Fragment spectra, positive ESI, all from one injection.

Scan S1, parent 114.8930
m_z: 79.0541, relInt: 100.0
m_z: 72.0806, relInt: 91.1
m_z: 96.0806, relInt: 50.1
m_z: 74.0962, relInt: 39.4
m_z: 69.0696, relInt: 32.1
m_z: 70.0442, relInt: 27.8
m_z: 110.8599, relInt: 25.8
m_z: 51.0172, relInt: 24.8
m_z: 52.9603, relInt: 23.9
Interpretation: Unassigned. Observed at 2.1 min.

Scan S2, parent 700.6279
m_z: 143.0159, relInt: 100.0, ion: C6H7O2S+
m_z: 89.0056, relInt: 33.0, ion: C3H5OS+
m_z: 413.3076, relInt: 31.9
m_z: 115.0212, relInt: 22.9, ion: C5H7OS+
m_z: 161.0261, relInt: 10.9, ion: C6H9O3S+
m_z: 112.8956, relInt: 7.6
m_z: 148.8130, relInt: 6.3
m_z: 148.8204, relInt: 5.5
Interpretation: Best ion formula, uncertain: C42H86NO4S+. Observed at 2.1 min.
Chance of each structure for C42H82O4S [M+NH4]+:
- CC(C)CCCCCCCCCCCCCCCOC(=O)CCSCCC(=O)OCCCCCCCCCCCCCCCC(C)C: 0.20
- octadecyl 3-(3-octadecoxy-3-oxopropyl)sulfanylpropanoate, CCCCCCCCCCCCCCCCCCOC(=O)CCSCCC(=O)OCCCCCCCCCCCCCCCCCC: 0.11
- CCCCCCCCC(CCCCCCCC)COC(=O)CCSCCC(=O)OCC(CCCCCCCC)CCCCCCCC: 0.07
- something else: 0.62

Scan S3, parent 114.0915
m_z: 114.0913, relInt: 100.0, ion: C6H12NO+ (precursor)
m_z: 79.0543, relInt: 14.7, ion: C6H7+ (H2O + NH3 lost)
m_z: 96.0809, relInt: 13.7, ion: C6H10N+ (H2O lost)
m_z: 69.0698, relInt: 5.9, ion: C5H9+ (CH3NO lost)
m_z: 62.0383, relInt: 2.0
Interpretation: [M+H]+ of C6H11NO; best candidate, uncertain: Caprolactam, OC1=NCCCCC1. Observed at 2.1 min.
Chance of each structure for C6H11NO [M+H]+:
- Caprolactam, OC1=NCCCCC1: 0.70
- something else: 0.30

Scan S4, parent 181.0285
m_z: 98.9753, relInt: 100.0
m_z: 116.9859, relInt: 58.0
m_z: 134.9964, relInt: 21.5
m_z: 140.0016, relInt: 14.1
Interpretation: Probably not a sample metabolite as such: calcium adduct ion, CaC6H9N2O2+. Observed at 2.1 min.

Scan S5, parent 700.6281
m_z: 143.0159, relInt: 100.0, ion: C6H7O2S+
m_z: 89.0056, relInt: 35.8, ion: C3H5OS+
m_z: 413.3075, relInt: 30.6
m_z: 115.0213, relInt: 23.1, ion: C5H7OS+
m_z: 112.8954, relInt: 11.3
m_z: 161.0263, relInt: 8.6, ion: C6H9O3S+
Interpretation: Best ion formula, uncertain: C42H86NO4S+. Observed at 2.2 min.
Chance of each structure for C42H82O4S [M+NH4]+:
- CC(C)CCCCCCCCCCCCCCCOC(=O)CCSCCC(=O)OCCCCCCCCCCCCCCCC(C)C: 0.20
- octadecyl 3-(3-octadecoxy-3-oxopropyl)sulfanylpropanoate, CCCCCCCCCCCCCCCCCCOC(=O)CCSCCC(=O)OCCCCCCCCCCCCCCCCCC: 0.11
- CCCCCCCCC(CCCCCCCC)COC(=O)CCSCCC(=O)OCC(CCCCCCCC)CCCCCCCC: 0.07
- something else: 0.62

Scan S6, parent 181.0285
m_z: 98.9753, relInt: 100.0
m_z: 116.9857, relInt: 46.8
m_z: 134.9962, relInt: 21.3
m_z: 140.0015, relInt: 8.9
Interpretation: Probably not a sample metabolite as such: calcium adduct ion, CaC6H9N2O2+. Observed at 2.2 min.

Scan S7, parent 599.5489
m_z: 599.5472, relInt: 100.0, ion: C35H67N8+ (precursor)
m_z: 140.1432, relInt: 19.2, ion: C9H18N+
m_z: 460.4119, relInt: 11.0, ion: C26H50N7+
m_z: 112.8954, relInt: 6.4
m_z: 487.4213, relInt: 4.8, ion: C27H51N8+
m_z: 486.4280, relInt: 4.1, ion: C28H52N7+
m_z: 114.8928, relInt: 4.0
m_z: 348.2860, relInt: 3.9, ion: C18H34N7+
m_z: 112.8995, relInt: 2.6
m_z: 561.8009, relInt: 2.6
m_z: 281.3058, relInt: 2.5
m_z: 175.0914, relInt: 2.4
m_z: 99.9152, relInt: 2.4
m_z: 300.7007, relInt: 2.4
Interpretation: Ion C35H67N8+, likely [M+H]+ of C35H66N8; structure open. This scan alone may not settle the call. Observed at 2.3 min.
Chance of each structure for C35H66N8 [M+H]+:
- Cc1nc(NC2CCCCC2)nc(N(CCCCCCN(C)C2CC(C)(C)NC(C)(C)C2)C2CC(C)(C)NC(C)(C)C2)n1: 0.20
- CCCCN(c1nc(NC2CCCCC2)nc(N(CCCC)C2CC(C)(C)NC(C)(C)C2)n1)C1CC(C)(C)NC(C)(C)C1: 0.15
- something else: 0.65

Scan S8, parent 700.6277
m_z: 143.0159, relInt: 100.0, ion: C6H7O2S+
m_z: 413.3079, relInt: 31.8
m_z: 89.0056, relInt: 31.0, ion: C3H5OS+
m_z: 115.0211, relInt: 26.8, ion: C5H7OS+
m_z: 112.8958, relInt: 7.2
m_z: 161.0262, relInt: 7.2, ion: C6H9O3S+
m_z: 505.2165, relInt: 4.1
Interpretation: Best ion formula, uncertain: C42H86NO4S+. Observed at 2.3 min.
Chance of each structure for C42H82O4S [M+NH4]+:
- CC(C)CCCCCCCCCCCCCCCOC(=O)CCSCCC(=O)OCCCCCCCCCCCCCCCC(C)C: 0.20
- octadecyl 3-(3-octadecoxy-3-oxopropyl)sulfanylpropanoate, CCCCCCCCCCCCCCCCCCOC(=O)CCSCCC(=O)OCCCCCCCCCCCCCCCCCC: 0.11
- CCCCCCCCC(CCCCCCCC)COC(=O)CCSCCC(=O)OCC(CCCCCCCC)CCCCCCCC: 0.07
- something else: 0.62

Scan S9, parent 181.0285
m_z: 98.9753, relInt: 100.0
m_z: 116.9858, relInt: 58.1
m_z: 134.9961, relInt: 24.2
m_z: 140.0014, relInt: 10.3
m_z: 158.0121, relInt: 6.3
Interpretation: Probably not a sample metabolite as such: calcium adduct ion, CaC6H9N2O2+. Observed at 2.4 min.

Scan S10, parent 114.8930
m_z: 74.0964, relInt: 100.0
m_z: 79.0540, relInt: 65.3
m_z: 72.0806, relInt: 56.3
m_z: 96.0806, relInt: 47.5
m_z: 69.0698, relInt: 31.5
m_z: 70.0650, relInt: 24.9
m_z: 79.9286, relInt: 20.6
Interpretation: Unknown. Observed at 2.4 min.

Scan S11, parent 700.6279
m_z: 143.0158, relInt: 100.0, ion: C6H7O2S+
m_z: 115.0211, relInt: 32.0, ion: C5H7OS+
m_z: 413.3078, relInt: 27.0
m_z: 89.0056, relInt: 25.0, ion: C3H5OS+
m_z: 161.0260, relInt: 10.3, ion: C6H9O3S+
m_z: 112.8955, relInt: 10.2
m_z: 57.0420, relInt: 4.0
Interpretation: Best ion formula, uncertain: C42H86NO4S+. Observed at 2.4 min.
Chance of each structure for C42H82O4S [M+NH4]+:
- CC(C)CCCCCCCCCCCCCCCOC(=O)CCSCCC(=O)OCCCCCCCCCCCCCCCC(C)C: 0.20
- octadecyl 3-(3-octadecoxy-3-oxopropyl)sulfanylpropanoate, CCCCCCCCCCCCCCCCCCOC(=O)CCSCCC(=O)OCCCCCCCCCCCCCCCCCC: 0.11
- CCCCCCCCC(CCCCCCCC)COC(=O)CCSCCC(=O)OCC(CCCCCCCC)CCCCCCCC: 0.07
- something else: 0.62

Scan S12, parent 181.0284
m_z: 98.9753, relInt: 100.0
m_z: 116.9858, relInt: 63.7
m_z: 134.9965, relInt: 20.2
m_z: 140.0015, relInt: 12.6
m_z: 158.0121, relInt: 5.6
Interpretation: Probably not a sample metabolite as such: calcium adduct ion, CaC6H9N2O2+. Observed at 2.5 min.

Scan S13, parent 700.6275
m_z: 143.0159, relInt: 100.0, ion: C6H7O2S+
m_z: 413.3066, relInt: 28.1
m_z: 89.0056, relInt: 26.8, ion: C3H5OS+
m_z: 115.0211, relInt: 21.3, ion: C5H7OS+
m_z: 112.8956, relInt: 6.6
m_z: 161.0260, relInt: 6.2, ion: C6H9O3S+
m_z: 683.5981, relInt: 4.7, ion: C42H83O4S+ (NH3 lost)
Interpretation: Best ion formula, uncertain: C42H86NO4S+. Observed at 2.5 min.
Chance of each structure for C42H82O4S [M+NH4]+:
- CC(C)CCCCCCCCCCCCCCCOC(=O)CCSCCC(=O)OCCCCCCCCCCCCCCCC(C)C: 0.20
- octadecyl 3-(3-octadecoxy-3-oxopropyl)sulfanylpropanoate, CCCCCCCCCCCCCCCCCCOC(=O)CCSCCC(=O)OCCCCCCCCCCCCCCCCCC: 0.11
- CCCCCCCCC(CCCCCCCC)COC(=O)CCSCCC(=O)OCC(CCCCCCCC)CCCCCCCC: 0.07
- something else: 0.62

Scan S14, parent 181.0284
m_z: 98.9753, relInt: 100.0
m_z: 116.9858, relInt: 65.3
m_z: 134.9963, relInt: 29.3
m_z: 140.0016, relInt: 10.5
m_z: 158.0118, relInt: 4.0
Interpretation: Probably not a sample metabolite as such: calcium adduct ion, CaC6H9N2O2+. Observed at 2.6 min.

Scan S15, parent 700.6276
m_z: 143.0159, relInt: 100.0, ion: C6H7O2S+
m_z: 89.0056, relInt: 33.4, ion: C3H5OS+
m_z: 413.3074, relInt: 32.3
m_z: 115.0211, relInt: 21.6, ion: C5H7OS+
m_z: 161.0264, relInt: 13.6, ion: C6H9O3S+
m_z: 112.8954, relInt: 10.5
m_z: 601.9482, relInt: 4.4
m_z: 621.1209, relInt: 4.4
m_z: 122.9140, relInt: 4.2
m_z: 261.0595, relInt: 4.0
Interpretation: Best ion formula, uncertain: C42H86NO4S+. Observed at 2.6 min.
Chance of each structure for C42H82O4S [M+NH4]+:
- CC(C)CCCCCCCCCCCCCCCOC(=O)CCSCCC(=O)OCCCCCCCCCCCCCCCC(C)C: 0.20
- octadecyl 3-(3-octadecoxy-3-oxopropyl)sulfanylpropanoate, CCCCCCCCCCCCCCCCCCOC(=O)CCSCCC(=O)OCCCCCCCCCCCCCCCCCC: 0.11
- CCCCCCCCC(CCCCCCCC)COC(=O)CCSCCC(=O)OCC(CCCCCCCC)CCCCCCCC: 0.07
- something else: 0.62

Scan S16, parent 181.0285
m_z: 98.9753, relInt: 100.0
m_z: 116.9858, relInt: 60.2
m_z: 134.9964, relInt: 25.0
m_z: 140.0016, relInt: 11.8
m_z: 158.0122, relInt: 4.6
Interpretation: Probably not a sample metabolite as such: calcium adduct ion, CaC6H9N2O2+. Observed at 2.7 min.

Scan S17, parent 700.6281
m_z: 143.0159, relInt: 100.0, ion: C6H7O2S+
m_z: 413.3064, relInt: 32.2
m_z: 89.0056, relInt: 26.1, ion: C3H5OS+
m_z: 115.0212, relInt: 25.2, ion: C5H7OS+
m_z: 112.8956, relInt: 10.3
m_z: 161.0264, relInt: 9.1, ion: C6H9O3S+
m_z: 663.9492, relInt: 4.2
m_z: 73.0284, relInt: 4.0, ion: C3H5O2+
Interpretation: Best ion formula, uncertain: C42H86NO4S+. Observed at 2.8 min.
Chance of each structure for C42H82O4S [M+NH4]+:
- CC(C)CCCCCCCCCCCCCCCOC(=O)CCSCCC(=O)OCCCCCCCCCCCCCCCC(C)C: 0.20
- octadecyl 3-(3-octadecoxy-3-oxopropyl)sulfanylpropanoate, CCCCCCCCCCCCCCCCCCOC(=O)CCSCCC(=O)OCCCCCCCCCCCCCCCCCC: 0.11
- CCCCCCCCC(CCCCCCCC)COC(=O)CCSCCC(=O)OCC(CCCCCCCC)CCCCCCCC: 0.07
- something else: 0.62

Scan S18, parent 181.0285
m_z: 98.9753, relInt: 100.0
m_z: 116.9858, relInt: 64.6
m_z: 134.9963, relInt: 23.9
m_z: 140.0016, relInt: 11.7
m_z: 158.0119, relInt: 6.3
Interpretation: Probably not a sample metabolite as such: calcium adduct ion, CaC6H9N2O2+. Observed at 2.8 min.

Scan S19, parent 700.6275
m_z: 143.0160, relInt: 100.0, ion: C6H7O2S+
m_z: 89.0056, relInt: 35.9, ion: C3H5OS+
m_z: 413.3063, relInt: 25.9
m_z: 115.0211, relInt: 22.5, ion: C5H7OS+
m_z: 112.8955, relInt: 10.3
m_z: 161.0265, relInt: 7.0, ion: C6H9O3S+
m_z: 390.0753, relInt: 5.3
m_z: 320.1054, relInt: 5.2
m_z: 118.8857, relInt: 4.7
m_z: 458.0261, relInt: 4.6
m_z: 61.9637, relInt: 4.6
m_z: 144.9765, relInt: 4.5
Interpretation: Best ion formula, uncertain: C42H86NO4S+. Observed at 2.9 min.
Chance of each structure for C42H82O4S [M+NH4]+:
- CC(C)CCCCCCCCCCCCCCCOC(=O)CCSCCC(=O)OCCCCCCCCCCCCCCCC(C)C: 0.20
- octadecyl 3-(3-octadecoxy-3-oxopropyl)sulfanylpropanoate, CCCCCCCCCCCCCCCCCCOC(=O)CCSCCC(=O)OCCCCCCCCCCCCCCCCCC: 0.11
- CCCCCCCCC(CCCCCCCC)COC(=O)CCSCCC(=O)OCC(CCCCCCCC)CCCCCCCC: 0.07
- something else: 0.62

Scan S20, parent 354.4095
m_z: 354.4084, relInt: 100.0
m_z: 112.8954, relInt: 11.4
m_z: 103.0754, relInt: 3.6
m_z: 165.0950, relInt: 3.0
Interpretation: Best ion formula, uncertain: C24H52N+. Observed at 2.9 min.

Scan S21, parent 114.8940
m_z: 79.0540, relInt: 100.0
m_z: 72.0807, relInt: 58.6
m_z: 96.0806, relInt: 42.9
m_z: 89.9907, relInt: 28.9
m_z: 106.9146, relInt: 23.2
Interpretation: No confident match or formula. Observed at 2.9 min.

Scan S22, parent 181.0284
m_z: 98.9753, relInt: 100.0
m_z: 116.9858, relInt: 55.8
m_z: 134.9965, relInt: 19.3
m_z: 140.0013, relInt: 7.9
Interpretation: Probably not a sample metabolite as such: calcium adduct ion, CaC6H9N2O2+. Observed at 2.9 min.

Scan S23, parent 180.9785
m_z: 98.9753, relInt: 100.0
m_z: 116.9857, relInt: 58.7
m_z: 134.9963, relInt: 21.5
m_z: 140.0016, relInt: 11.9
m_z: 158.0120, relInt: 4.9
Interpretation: Reads as inorganic or metal-containing ion. Observed at 3.0 min.

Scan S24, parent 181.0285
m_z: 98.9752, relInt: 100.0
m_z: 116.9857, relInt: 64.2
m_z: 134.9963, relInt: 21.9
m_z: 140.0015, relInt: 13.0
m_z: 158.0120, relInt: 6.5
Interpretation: Probably not a sample metabolite as such: calcium adduct ion, CaC6H9N2O2+. Observed at 3.0 min.

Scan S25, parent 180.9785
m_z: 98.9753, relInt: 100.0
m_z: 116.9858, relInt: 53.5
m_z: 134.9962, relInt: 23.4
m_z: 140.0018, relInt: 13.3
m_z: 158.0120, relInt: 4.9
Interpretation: Reads as inorganic or metal-containing ion. Observed at 3.1 min.

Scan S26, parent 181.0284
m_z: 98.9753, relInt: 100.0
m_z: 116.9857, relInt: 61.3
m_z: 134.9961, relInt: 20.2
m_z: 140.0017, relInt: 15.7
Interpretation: Probably not a sample metabolite as such: calcium adduct ion, CaC6H9N2O2+. Observed at 3.2 min.

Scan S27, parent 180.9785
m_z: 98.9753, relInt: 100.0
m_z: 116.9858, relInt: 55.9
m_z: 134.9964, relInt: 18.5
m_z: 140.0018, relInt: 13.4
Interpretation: Reads as inorganic or metal-containing ion. Observed at 3.2 min.

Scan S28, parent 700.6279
m_z: 143.0159, relInt: 100.0, ion: C6H7O2S+
m_z: 413.3066, relInt: 30.9
m_z: 89.0056, relInt: 30.0, ion: C3H5OS+
m_z: 115.0209, relInt: 26.5, ion: C5H7OS+
m_z: 161.0265, relInt: 9.7, ion: C6H9O3S+
m_z: 112.8953, relInt: 7.8
m_z: 114.8931, relInt: 6.8
m_z: 447.7002, relInt: 6.7
m_z: 429.1370, relInt: 6.5
m_z: 104.9782, relInt: 6.2
m_z: 243.1084, relInt: 6.2
m_z: 55.9224, relInt: 5.8
m_z: 95.0707, relInt: 5.3
Interpretation: Best ion formula, uncertain: C42H86NO4S+. Observed at 3.2 min.
Chance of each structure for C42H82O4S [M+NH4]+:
- CC(C)CCCCCCCCCCCCCCCOC(=O)CCSCCC(=O)OCCCCCCCCCCCCCCCC(C)C: 0.20
- octadecyl 3-(3-octadecoxy-3-oxopropyl)sulfanylpropanoate, CCCCCCCCCCCCCCCCCCOC(=O)CCSCCC(=O)OCCCCCCCCCCCCCCCCCC: 0.11
- CCCCCCCCC(CCCCCCCC)COC(=O)CCSCCC(=O)OCC(CCCCCCCC)CCCCCCCC: 0.07
- something else: 0.62

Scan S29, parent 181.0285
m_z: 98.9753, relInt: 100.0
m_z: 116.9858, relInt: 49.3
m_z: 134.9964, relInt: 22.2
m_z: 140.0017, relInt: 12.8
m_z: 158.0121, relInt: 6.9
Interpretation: Probably not a sample metabolite as such: calcium adduct ion, CaC6H9N2O2+. Observed at 3.3 min.

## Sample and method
MS platform: Thermo Fusion
Run type: standard
Material: metabolite standards
Method: positive ion mode
Project: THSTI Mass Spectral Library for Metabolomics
